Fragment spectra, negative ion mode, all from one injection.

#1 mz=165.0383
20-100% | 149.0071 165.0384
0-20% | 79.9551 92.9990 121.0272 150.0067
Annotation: Formula candidates: C9H9OS- (50% of fragment height). Eluted at 13.0 min. CE 35.

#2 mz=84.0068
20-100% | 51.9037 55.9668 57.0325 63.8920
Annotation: Likely inorganic or metal-containing ion. Eluted at 13.0 min. CE 35.

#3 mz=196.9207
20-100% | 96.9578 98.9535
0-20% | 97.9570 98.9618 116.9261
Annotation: Likely inorganic or metal-containing ion. Eluted at 12.8 min. CE 35.

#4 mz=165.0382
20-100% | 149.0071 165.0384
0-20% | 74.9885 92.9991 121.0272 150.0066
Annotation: Formula candidates: C9H9OS- (51% of fragment height). If right, neutral C9H10OS, [M-H]-. Eluted at 12.5 min. CE 35.

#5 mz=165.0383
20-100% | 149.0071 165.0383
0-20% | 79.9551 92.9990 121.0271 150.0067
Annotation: Formula candidates: C9H9OS- (50% of fragment height). Eluted at 13.1 min. CE 35.

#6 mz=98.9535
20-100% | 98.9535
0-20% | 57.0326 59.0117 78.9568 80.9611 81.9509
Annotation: Likely inorganic or metal-containing ion. Eluted at 12.8 min. CE 35.

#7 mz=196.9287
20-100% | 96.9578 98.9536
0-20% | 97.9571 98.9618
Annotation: Likely inorganic or metal-containing ion. The spectrum may be mixed. Eluted at 12.7 min. CE 35.

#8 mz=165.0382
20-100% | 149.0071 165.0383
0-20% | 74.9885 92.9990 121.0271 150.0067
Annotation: Formula candidates: C9H9OS- (50% of fragment height). If right, neutral C9H10OS, [M-H]-. Eluted at 12.7 min. CE 35.

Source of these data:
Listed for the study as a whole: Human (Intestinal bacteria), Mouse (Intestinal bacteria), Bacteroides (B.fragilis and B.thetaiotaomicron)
Instrument: Thermo Q-Exactive HF
Method: HILIC-HRMS
Material: microbial cells
Time: 24 h
Treatment: 13C-labelled inulin tracer
Study: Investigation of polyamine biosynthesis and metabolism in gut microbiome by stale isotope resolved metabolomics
